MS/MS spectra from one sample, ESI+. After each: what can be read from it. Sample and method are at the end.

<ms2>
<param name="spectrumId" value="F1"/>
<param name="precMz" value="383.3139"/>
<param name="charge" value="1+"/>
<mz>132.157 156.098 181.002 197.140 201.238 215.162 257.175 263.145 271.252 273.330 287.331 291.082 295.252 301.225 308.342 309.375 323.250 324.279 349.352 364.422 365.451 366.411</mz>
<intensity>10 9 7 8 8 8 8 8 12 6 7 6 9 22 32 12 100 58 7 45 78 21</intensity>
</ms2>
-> The ion is C21H44NaO4+. This ion alone may not settle the call. Some main peaks are unassigned, so the spectrum may be mixed. Elutes at 10.8 min.

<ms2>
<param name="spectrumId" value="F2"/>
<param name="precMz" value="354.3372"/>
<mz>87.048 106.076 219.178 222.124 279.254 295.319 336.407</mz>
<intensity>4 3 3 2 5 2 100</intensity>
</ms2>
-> Best ion formula, uncertain: C22H44NO2+. A better scan would help confirm this. Some main peaks are unassigned, so the spectrum may be mixed. Elutes at 10.6 min.

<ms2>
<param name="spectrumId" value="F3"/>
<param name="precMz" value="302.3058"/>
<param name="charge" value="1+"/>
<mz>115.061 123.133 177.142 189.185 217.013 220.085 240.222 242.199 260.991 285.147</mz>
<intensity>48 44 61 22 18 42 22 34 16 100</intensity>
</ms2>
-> The ion is C18H40NO2+. Some main peaks are unassigned, so the spectrum may be mixed. Elutes at 11.0 min.

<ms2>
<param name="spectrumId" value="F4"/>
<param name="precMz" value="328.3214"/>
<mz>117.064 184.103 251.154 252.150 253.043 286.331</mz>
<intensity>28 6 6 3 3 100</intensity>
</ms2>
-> The ion is C20H42NO2+. Some main peaks are unassigned, so the spectrum may be mixed. Elutes at 10.8 min.

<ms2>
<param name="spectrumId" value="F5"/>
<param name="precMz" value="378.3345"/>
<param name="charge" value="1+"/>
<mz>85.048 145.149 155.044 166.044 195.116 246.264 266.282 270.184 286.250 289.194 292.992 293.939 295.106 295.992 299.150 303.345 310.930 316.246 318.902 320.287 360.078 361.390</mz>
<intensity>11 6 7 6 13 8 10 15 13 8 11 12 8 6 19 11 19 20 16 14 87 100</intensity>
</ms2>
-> Best ion formula, uncertain: C22H45NNaO2+. This ion alone may not settle the call. Some main peaks are unassigned, so the spectrum may be mixed. Elutes at 10.6 min.

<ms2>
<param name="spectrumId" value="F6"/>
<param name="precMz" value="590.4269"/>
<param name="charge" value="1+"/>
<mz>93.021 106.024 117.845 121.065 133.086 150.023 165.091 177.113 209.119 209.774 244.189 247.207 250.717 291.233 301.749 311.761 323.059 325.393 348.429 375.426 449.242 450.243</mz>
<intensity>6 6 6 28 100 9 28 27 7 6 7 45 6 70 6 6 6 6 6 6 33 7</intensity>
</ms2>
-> [M+NH4]+ of C31H56O9; a weak lead is CCCCCCCCCc1ccc(OCCOCCOCCOCCOCCOCCOCCOCCO)cc1 or something close to it. Elutes at 10.4 min.
Chance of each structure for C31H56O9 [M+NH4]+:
0.32 CCCCCCCCCc1ccc(OCCOCCOCCOCCOCCOCCOCCOCCO)cc1
0.04 CCC(C)CCC(CC)c1ccc(OCCOCCOCCOCCOCCOCCOCCOCCO)cc1
0.04 CCCCCCC(C)(C)c1ccc(OCCOCCOCCOCCOCCOCCOCCOCCO)cc1
0.03 CCCCC(CCCC)c1ccc(OCCOCCOCCOCCOCCOCCOCCOCCO)cc1
0.57 not listed
Peaks:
291.233 = C19H31O2+
247.207 = C17H27O+
165.091 = C10H13O2+
121.065 = C8H9O+

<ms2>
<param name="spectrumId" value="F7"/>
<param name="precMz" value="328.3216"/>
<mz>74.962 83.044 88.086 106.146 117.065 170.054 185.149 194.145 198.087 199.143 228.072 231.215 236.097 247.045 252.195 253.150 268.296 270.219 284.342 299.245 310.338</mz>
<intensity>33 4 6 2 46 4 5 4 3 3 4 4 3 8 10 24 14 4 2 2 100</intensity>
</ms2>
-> Best ion formula, uncertain: C20H42NO2+. Some main peaks are unassigned, so the spectrum may be mixed. Elutes at 10.4 min.

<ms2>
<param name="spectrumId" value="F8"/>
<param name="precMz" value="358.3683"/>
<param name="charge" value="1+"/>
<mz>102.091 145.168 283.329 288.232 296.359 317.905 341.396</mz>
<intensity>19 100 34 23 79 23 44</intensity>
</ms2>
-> Best ion formula, uncertain: C22H48NO2+. Elutes at 10.9 min.

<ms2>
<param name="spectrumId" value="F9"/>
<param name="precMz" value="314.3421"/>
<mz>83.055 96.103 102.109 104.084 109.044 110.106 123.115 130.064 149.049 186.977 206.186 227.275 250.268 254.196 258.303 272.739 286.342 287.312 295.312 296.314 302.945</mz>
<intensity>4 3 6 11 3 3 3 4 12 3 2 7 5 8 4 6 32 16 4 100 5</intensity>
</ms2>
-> Best ion formula, uncertain: C20H44NO+. A better scan would help confirm this. Some main peaks are unassigned, so the spectrum may be mixed. Elutes at 10.9 min.

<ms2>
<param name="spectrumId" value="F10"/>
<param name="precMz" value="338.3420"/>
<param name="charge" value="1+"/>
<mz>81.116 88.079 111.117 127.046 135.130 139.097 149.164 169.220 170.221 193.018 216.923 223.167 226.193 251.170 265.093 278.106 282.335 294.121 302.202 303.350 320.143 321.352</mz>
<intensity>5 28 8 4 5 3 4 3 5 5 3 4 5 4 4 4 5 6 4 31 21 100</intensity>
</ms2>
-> Best ion formula, uncertain: C22H44NO+. A better scan would help confirm this. Some main peaks are unassigned, so the spectrum may be mixed. Elutes at 10.9 min.

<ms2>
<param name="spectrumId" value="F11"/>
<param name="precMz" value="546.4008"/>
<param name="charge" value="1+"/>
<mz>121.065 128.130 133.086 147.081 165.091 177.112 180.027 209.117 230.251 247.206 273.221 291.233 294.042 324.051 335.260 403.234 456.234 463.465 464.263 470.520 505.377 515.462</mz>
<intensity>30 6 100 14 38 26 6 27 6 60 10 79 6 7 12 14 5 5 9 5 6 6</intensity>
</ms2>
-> [M+NH4]+ of C29H52O8; a weak lead is CCCCCCCCCc1ccc(OCCOCCOCCOCCOCCOCCOCCO)cc1 or something close to it. Elutes at 10.6 min.
Chance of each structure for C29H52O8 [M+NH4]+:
0.21 CCCCCCCCCc1ccc(OCCOCCOCCOCCOCCOCCOCCO)cc1
0.17 CCCCCCC(C)(C)c1ccc(OCCOCCOCCOCCOCCOCCOCCO)cc1
0.62 not listed
Peaks:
403.234 = C20H35O8+
291.233 = C19H31O2+
273.221 = C19H29O+
247.206 = C17H27O+
209.117 = C12H17O3+
165.091 = C10H13O2+
147.081 = C10H11O+
121.065 = C8H9O+

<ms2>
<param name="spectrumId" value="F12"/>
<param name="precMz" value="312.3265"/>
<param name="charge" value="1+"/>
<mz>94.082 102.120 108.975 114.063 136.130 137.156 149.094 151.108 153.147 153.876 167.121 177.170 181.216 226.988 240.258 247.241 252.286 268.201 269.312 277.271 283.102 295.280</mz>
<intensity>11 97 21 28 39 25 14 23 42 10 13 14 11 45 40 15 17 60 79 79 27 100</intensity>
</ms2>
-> Best ion formula, uncertain: C20H42NO+. A better scan would help confirm this. Some main peaks are unassigned, so the spectrum may be mixed. Elutes at 10.8 min.

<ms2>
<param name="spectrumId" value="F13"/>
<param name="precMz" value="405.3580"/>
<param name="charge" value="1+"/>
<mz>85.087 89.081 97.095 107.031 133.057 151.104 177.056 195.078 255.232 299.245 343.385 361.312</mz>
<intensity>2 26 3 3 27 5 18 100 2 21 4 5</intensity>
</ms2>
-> The ion is C23H49O5+. A better scan would help confirm this. Some main peaks are unassigned, so the spectrum may be mixed. Elutes at 10.5 min.

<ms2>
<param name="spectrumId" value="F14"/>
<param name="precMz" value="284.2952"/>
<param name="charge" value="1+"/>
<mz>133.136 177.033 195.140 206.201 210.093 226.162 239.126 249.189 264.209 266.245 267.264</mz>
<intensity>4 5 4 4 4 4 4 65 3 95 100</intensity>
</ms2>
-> The ion is C18H38NO+. Some main peaks are unassigned, so the spectrum may be mixed. Elutes at 11.1 min.

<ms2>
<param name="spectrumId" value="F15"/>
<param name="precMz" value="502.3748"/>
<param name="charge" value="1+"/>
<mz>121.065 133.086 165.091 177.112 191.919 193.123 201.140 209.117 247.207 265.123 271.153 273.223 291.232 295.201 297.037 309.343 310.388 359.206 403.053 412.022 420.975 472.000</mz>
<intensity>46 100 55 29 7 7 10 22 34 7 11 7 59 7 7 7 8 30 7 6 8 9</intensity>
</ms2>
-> [M+NH4]+ of C27H48O7; a weak lead is CCCCCCCCCc1ccc(OCCOCCOCCOCCOCCOCCO)cc1 or something close to it. Class: Benzene and substituted derivatives. Elutes at 10.3 min.
Chance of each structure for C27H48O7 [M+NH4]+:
0.37 CCCCCCCCCc1ccc(OCCOCCOCCOCCOCCOCCO)cc1
0.29 CCCCCCC(C)(C)c1ccc(OCCOCCOCCOCCOCCOCCO)cc1
0.04 CCC(C)CCC(CC)c1ccc(OCCOCCOCCOCCOCCOCCO)cc1
0.30 not listed
Peaks:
359.206 = C18H31O7+
247.207 = C17H27O+
209.117 = C12H17O3+
193.123 = C12H17O2+
165.091 = C10H13O2+
121.065 = C8H9O+

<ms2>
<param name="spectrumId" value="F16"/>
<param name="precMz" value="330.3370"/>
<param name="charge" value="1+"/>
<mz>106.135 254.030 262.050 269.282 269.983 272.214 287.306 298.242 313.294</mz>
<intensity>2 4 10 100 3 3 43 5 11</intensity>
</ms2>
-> Best ion formula, uncertain: C20H44NO2+. Elutes at 10.5 min.

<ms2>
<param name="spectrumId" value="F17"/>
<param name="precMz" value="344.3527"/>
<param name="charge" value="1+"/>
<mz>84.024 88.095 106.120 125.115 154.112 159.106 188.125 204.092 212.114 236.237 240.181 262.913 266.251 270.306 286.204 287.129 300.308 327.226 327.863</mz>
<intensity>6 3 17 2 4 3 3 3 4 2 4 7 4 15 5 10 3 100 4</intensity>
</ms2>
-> Best ion formula, uncertain: C21H46NO2+. Some main peaks are unassigned, so the spectrum may be mixed. Elutes at 10.9 min.

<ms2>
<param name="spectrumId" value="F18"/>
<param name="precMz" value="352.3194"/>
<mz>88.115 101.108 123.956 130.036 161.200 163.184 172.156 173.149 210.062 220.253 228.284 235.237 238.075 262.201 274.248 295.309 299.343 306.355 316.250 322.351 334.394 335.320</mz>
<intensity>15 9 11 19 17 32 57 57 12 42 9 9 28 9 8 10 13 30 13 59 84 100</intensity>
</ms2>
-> The ion is C20H43NNaO2+. This ion alone may not settle the call. Some main peaks are unassigned, so the spectrum may be mixed. Elutes at 10.3 min.

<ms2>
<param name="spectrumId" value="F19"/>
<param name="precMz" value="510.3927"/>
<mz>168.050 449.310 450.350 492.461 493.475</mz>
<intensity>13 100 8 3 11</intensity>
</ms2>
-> Best ion formula, uncertain: C26H57NO6P+. Some main peaks are unassigned, so the spectrum may be mixed. Elutes at 10.4 min.

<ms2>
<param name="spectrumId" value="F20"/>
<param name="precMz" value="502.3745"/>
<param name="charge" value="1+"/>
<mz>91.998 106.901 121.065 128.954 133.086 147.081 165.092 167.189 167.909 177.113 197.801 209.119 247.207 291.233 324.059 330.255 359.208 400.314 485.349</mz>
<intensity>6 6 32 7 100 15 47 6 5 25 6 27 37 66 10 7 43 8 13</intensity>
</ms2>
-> [M+NH4]+ of C27H48O7; a weak lead is CCCCCCCCCc1ccc(OCCOCCOCCOCCOCCOCCO)cc1 or something close to it. Class: Benzene and substituted derivatives. Elutes at 10.7 min.
Chance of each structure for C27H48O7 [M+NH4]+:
0.37 CCCCCCCCCc1ccc(OCCOCCOCCOCCOCCOCCO)cc1
0.29 CCCCCCC(C)(C)c1ccc(OCCOCCOCCOCCOCCOCCO)cc1
0.04 CCC(C)CCC(CC)c1ccc(OCCOCCOCCOCCOCCOCCO)cc1
0.30 not listed
Peaks:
485.349 = C27H49O7+
359.208 = C18H31O7+
247.207 = C17H27O+
165.092 = C10H13O2+
147.081 = C10H11O+
121.065 = C8H9O+

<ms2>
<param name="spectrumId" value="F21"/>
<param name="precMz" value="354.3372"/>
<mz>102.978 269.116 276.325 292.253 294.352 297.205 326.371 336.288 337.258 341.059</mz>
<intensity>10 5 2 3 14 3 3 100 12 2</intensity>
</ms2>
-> Best ion formula, uncertain: C22H44NO2+. A better scan would help confirm this. Some main peaks are unassigned, so the spectrum may be mixed. Elutes at 11.1 min.

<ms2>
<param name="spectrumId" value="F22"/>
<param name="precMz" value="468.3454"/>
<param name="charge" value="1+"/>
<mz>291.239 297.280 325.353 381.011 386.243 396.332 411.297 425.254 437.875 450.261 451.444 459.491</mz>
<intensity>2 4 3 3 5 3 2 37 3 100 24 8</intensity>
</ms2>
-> Best ion formula, uncertain: C23H51NO6P+. A better scan would help confirm this. Some main peaks are unassigned, so the spectrum may be mixed. Elutes at 10.7 min.

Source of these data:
Organism: Homo sapiens
Mass spectrometer: LTQ Orbitrap Velos
Study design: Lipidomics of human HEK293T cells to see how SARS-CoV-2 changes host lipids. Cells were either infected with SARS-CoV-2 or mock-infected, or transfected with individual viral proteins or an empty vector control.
Treatment: viral protein N plasmid
Time: 48 h
Material: cells
Strain: HEK293T
Dataset: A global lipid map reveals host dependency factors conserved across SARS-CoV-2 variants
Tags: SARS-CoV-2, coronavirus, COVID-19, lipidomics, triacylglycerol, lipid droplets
